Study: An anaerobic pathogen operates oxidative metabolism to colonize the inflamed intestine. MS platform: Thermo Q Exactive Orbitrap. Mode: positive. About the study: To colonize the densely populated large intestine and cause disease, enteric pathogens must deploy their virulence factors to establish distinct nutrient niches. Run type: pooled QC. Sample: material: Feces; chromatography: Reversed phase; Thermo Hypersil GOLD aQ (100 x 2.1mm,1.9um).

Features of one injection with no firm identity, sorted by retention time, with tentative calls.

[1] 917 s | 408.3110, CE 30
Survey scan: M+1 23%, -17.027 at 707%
373.274 100 C24H37O3+ (H2O + NH3 lost)
355.263 73 C24H35O2+ (2 H2O + NH3 lost)
391.284 54 C24H39O4+ (NH3 lost)
191.106 28 C12H15O2+
327.269 27 C23H35O+ (CH7NO3 lost)
309.257 19 C23H33+ (CH9NO4 lost)
107.967 18
178.016 16
147.118 13
85.100 13 C6H13+
Which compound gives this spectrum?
[M+NH4]+ of C24H38O4; a weak lead is 12-Ketolithocholic acid, CC(CCC(=O)O)C1CCC2C3CCC4CC(O)CCC4(C)C3CC(=O)C12C or something close to it.
Possible structures for C24H38O4 [M+NH4]+ (probability): 12-Ketolithocholic acid, CC(CCC(=O)O)C1CCC2C3CCC4CC(O)CCC4(C)C3CC(=O)C12C 12%; 3a,7k-chenodeoxy-cholic-acid, CC(CCC(=O)O)C1CCC2C3C(=O)CC4CC(O)CCC4(C)C3CCC12C 6%; CC(CCC(=O)O)C1CCC2C3CC(=O)C4CC(O)CCC4(C)C3CCC12C 6%; 7beta-Hydroxy-12-oxo-5beta-cholan-24-oic Acid, CC(CCC(=O)O)C1CCC2C3C(O)CC4CCCCC4(C)C3CC(=O)C12C 4%; 3beta-Hydroxy-11-oxo-5beta-cholan-24-oic Acid, CC(CCC(=O)O)C1CCC2C3CCC4CC(O)CCC4(C)C3C(=O)CC12C 4%; something else 68%

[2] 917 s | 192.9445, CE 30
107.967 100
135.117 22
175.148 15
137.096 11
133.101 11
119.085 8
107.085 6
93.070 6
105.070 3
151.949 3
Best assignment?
Formula: undetermined. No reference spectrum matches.

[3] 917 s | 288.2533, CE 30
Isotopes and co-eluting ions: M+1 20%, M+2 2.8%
288.254 100 C16H34NO3+ (precursor)
116.071 34 C5H10NO2+ (C11H24O lost)
102.055 12 C4H8NO2+ (C12H26O lost)
57.070 3 C4H9+
270.243 3 C16H32NO2+ (H2O lost)
88.076 1 C4H10NO+
242.249 1
86.060 1
210.222 1
73.028 1
Annotation?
[M+H]+ of C16H33NO3; a weak lead is 2-(dodecylamino)-3-hydroxybutanoic acid, CCCCCCCCCCCCNC(C(=O)O)C(C)O or something close to it.
Possible structures for C16H33NO3 [M+H]+ (probability): 2-(dodecylamino)-3-hydroxybutanoic acid, CCCCCCCCCCCCNC(C(=O)O)C(C)O 58%; something else 42%

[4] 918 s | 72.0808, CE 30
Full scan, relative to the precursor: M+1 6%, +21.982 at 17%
72.081 100 C4H10N+ (precursor)
55.055 15 C4H7+ (NH3 lost)
55.018 5
57.058 4
52.820 2
Identity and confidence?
The ion is C4H10N+.

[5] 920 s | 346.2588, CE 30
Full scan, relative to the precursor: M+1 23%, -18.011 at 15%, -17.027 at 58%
293.212 100 C18H29O3+ (2 H2O + NH3 lost)
275.200 60 C18H27O2+ (H9NO3 lost)
311.222 46 C18H31O4+ (H2O + NH3 lost)
173.118 16 C9H17O3+ (C9H19NO2 lost)
107.967 15
81.070 14 C6H9+
257.188 14
155.107 13 C9H15O2+ (C9H21NO3 lost)
200.226 12
155.994 10
What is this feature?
Tentative composition C18H36NO5+.

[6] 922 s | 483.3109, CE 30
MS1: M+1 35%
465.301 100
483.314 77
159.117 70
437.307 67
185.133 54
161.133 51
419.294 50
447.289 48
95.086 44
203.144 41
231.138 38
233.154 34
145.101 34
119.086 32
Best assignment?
Precursor loses H2O to 465.301, CH2O2 + H2O to 419.294. By mass alone: 161.133 C12H17+, 159.117 C12H15+, 145.101 C11H13+, 119.086 C9H11+, 95.086 C7H11+. Formula: undetermined. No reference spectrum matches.

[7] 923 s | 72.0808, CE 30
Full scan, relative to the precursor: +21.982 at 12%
72.081 100 C4H10N+ (precursor)
55.055 17 C4H7+ (NH3 lost)
55.018 3
57.058 3
55.545 2
70.190 2
What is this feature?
The ion is C4H10N+.

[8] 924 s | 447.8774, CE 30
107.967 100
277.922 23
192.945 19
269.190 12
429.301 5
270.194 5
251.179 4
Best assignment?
Reads as salt cluster ion (N5O15Na6+).

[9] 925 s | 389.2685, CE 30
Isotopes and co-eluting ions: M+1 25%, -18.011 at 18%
353.248 100 C24H33O2+ (2 H2O lost)
371.259 68 C24H35O3+ (H2O lost)
389.270 63 C24H37O4+ (precursor)
335.239 30
97.065 17 C6H9O+
109.065 10 C7H9O+
317.229 9
177.128 9 C12H17O+
157.101 8 C12H13+
159.117 7 C12H15+
145.102 7 C11H13+
121.102 7 C9H13+
154.175 6
74.876 5
Which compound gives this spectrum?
The ion is C24H37O4+.
Possible structures for C24H38O5 [M+H-H2O]+ (probability): 7-Ketodeoxycholic acid, CC(CCC(=O)O)C1CCC2C3C(=O)CC4CC(O)CCC4(C)C3CC(O)C12C 25%; something else 75%

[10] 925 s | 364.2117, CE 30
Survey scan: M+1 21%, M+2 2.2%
235.097 100 C13H15O4+ (C7H15NO lost)
237.113 89 C13H17O4+ (C7H13NO lost)
209.998 82
319.155 77 C18H23O5+ (C2H7N lost)
197.081 66 C10H13O4+ (C10H17NO lost)
135.081 56 C9H11O+
107.967 54
364.210 45 C20H30NO5+ (precursor)
291.121 41
144.956 39
233.176 36
297.104 34
84.927 32
What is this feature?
Tentative composition C20H30NO5+. A better scan would help confirm this.

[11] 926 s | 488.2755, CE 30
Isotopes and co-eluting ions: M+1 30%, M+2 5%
116.071 100 C5H10NO2+
86.097 98 C5H12N+
70.065 19 C4H8N+
373.212 4
232.133 4
69.070 3
What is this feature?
Likely formula C26H37N3O6 ([M+H]+, ion C26H38N3O6+). Likely class: Carboxylic acids and derivatives.
Possible structures for C26H37N3O6 [M+H]+ (probability): CCC(C)C(NC(=O)C(=O)Cc1ccccc1)C(=O)NC(C(=O)N1CCCC1C(=O)O)C(C)CC (in silico) 9%; CCC(C)C(NC(=O)C(CC(C)C)NC(=O)C(=O)Cc1ccccc1)C(=O)N1CCCC1C(=O)O (in silico) 3%; something else 88%

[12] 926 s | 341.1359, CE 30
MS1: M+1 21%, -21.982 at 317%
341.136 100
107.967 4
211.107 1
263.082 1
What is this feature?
The ion is C18H22NaO5+. Another ion of the same compound would help confirm this.

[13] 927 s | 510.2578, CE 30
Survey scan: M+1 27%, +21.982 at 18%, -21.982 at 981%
510.258 100 C26H37N3NaO6+ (precursor)
413.206 10 C21H30N2NaO5+ (C5H7NO lost)
300.122 8 C15H19NNaO4+
107.967 5
138.052 5 C5H9NNaO2+
254.115 4 C14H17NNaO2+
190.942 2
322.358 2
What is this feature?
Likely formula C26H37N3O6 ([M+Na]+, ion C26H37N3NaO6+). Likely class: Carboxylic acids and derivatives.

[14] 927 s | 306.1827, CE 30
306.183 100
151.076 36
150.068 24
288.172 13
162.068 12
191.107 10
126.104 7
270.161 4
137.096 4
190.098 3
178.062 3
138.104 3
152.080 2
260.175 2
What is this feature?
Precursor loses H2O to 288.172, 2 H2O to 270.161. By mass alone: 151.076 C9H11O2+, 137.096 C9H13O+. Tentative formulas, best first: C14H29NO4P+ 0.19. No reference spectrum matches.

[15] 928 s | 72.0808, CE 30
72.081 100 C4H10N+ (precursor)
55.055 13 C4H7+ (NH3 lost)
55.018 5
57.058 4
53.573 2
What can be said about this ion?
The ion is C4H10N+.

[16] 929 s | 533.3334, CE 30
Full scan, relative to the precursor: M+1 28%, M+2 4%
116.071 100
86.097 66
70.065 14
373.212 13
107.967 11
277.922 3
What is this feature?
By mass alone: 116.071 C5H10NO2+, 86.097 C5H12N+, 70.065 C4H8N+. Tentative formulas, best first: C28H45N4O6+ 0.40. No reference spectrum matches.

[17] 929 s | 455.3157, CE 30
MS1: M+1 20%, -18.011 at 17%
455.315 100 C29H43O4+ (precursor)
437.306 58 C29H41O3+ (H2O lost)
191.144 32 C13H19O+
149.133 31 C11H17+
419.295 24 C29H39O2+ (2 H2O lost)
173.132 22 C13H17+
145.102 22 C11H13+
133.102 21 C10H13+
175.149 20 C13H19+
121.101 18 C9H13+
107.967 16
119.086 13 C9H11+
Identity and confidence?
Tentative composition C29H43O4+.

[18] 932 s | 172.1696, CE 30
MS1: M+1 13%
172.170 100 C10H22NO+ (precursor)
88.076 14 C4H10NO+ (C6H12 lost)
102.091 7 C5H12NO+ (C5H10 lost)
57.070 4 C4H9+ (C6H13NO lost)
74.060 4 C3H8NO+ (C7H14 lost)
116.107 2 C6H14NO+ (C4H8 lost)
71.086 2 C5H11+ (C5H11NO lost)
85.101 1 C6H13+ (C4H9NO lost)
69.070 1 C5H9+ (C5H13NO lost)
71.049 1 C4H7O+ (C6H15N lost)
83.086 1 C6H11+ (C4H11NO lost)
130.967 1
What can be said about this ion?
Likely Decanamide, CCCCCCCCCC(N)=O (C10H21NO, [M+H]+).
Possible structures for C10H21NO [M+H]+ (probability): Decanamide, CCCCCCCCCC(N)=O 74%; something else 26%

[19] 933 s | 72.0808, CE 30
72.081 100 C4H10N+ (precursor)
55.055 16 C4H7+ (NH3 lost)
55.018 6
57.058 4
67.524 2
Which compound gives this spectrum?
The ion is C4H10N+.

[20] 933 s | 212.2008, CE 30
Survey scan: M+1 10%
212.201 100 C13H26NO+ (precursor)
170.154 5 C10H20NO+ (C3H6 lost)
69.070 3 C5H9+ (C8H17NO lost)
83.086 3 C6H11+ (C7H15NO lost)
121.004 2
What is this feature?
Likely N-Ethyl-4-menthane-3-carboxamide, CCNC(=O)C1CC(C)CCC1C(C)C (C13H25NO, [M+H]+).
Possible structures for C13H25NO [M+H]+ (probability): N-Ethyl-4-menthane-3-carboxamide, CCNC(=O)C1CC(C)CCC1C(C)C 71%; N,4-di(propan-2-yl)cyclohexane-1-carboxamide, CC(C)NC(=O)C1CCC(C(C)C)CC1 4%; something else 25%

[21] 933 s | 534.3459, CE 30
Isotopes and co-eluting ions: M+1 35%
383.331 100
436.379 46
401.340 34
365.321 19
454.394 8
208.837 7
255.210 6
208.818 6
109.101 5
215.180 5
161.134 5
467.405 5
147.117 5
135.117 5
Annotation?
The ion is C27H52NO7S+.

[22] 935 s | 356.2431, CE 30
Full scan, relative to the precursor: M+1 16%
311.185 100 C17H27O5+ (C2H7N lost)
209.117 81 C12H17O3+ (C7H17NO2 lost)
237.112 71
107.967 69
255.122 28 C13H19O5+ (C6H15N lost)
293.175 22 C17H25O4+ (C2H9NO lost)
57.070 6 C4H9+
118.969 5
64.901 5
Best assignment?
Likely formula C19H30O5 ([M+NH4]+, ion C19H34NO5+).

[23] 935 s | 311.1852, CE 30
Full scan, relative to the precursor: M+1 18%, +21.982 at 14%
209.117 100 C12H17O3+ (C5H10O2 lost)
237.112 83 C13H17O4+ (C4H10O lost)
255.123 35 C13H19O5+ (C4H8 lost)
311.186 20 C17H27O5+ (precursor)
293.176 17 C17H25O4+ (H2O lost)
57.070 13 C4H9+
153.055 10 C8H9O3+ (C9H18O2 lost)
181.050 5 C9H9O4+ (C8H18O lost)
191.107 5 C12H15O2+ (C5H12O3 lost)
111.044 3
What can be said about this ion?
Tentative composition C17H27O5+.

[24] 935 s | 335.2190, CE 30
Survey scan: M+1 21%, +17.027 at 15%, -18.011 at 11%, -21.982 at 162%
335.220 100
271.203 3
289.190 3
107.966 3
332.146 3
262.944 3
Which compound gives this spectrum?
Tentative composition C18H32NaO4+.

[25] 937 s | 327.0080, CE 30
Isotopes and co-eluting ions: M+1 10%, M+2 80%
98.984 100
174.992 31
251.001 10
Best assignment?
Tentative composition C9H19Cl3O4P+.

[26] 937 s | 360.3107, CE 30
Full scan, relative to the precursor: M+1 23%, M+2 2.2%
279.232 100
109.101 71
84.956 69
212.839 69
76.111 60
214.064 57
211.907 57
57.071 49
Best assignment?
Tentative composition C20H42NO4+. Much of the strong signal is not assigned to this ion.

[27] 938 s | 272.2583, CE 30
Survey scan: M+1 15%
272.258 100 C16H34NO2+ (precursor)
104.071 15 C4H10NO2+ (C12H24 lost)
58.065 11 C3H8N+
57.070 6 C4H9+
107.967 4
71.086 3 C5H11+
85.102 1 C6H13+ (C10H21NO2 lost)
254.247 1
68.062 1
Best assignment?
Likely 2-(Dodecyldimethylammonio)acetate, CCCCCCCCCCCC[N+](C)(C)CC(=O)[O-] or a close isomer (C16H33NO2, [M+H]+). Likely class: Carboxylic acids and derivatives.
Possible structures for C16H33NO2 [M+H]+ (probability): 2-(Dodecyldimethylammonio)acetate, CCCCCCCCCCCC[N+](C)(C)CC(=O)[O-] 82%; something else 18%

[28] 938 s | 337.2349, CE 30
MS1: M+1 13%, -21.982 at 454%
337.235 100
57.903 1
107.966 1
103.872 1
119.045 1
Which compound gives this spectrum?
Tentative composition C18H34NaO4+.

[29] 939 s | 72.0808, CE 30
72.081 100 C4H10N+ (precursor)
55.054 14 C4H7+ (NH3 lost)
55.018 4
57.058 4
What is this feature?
The ion is C4H10N+.
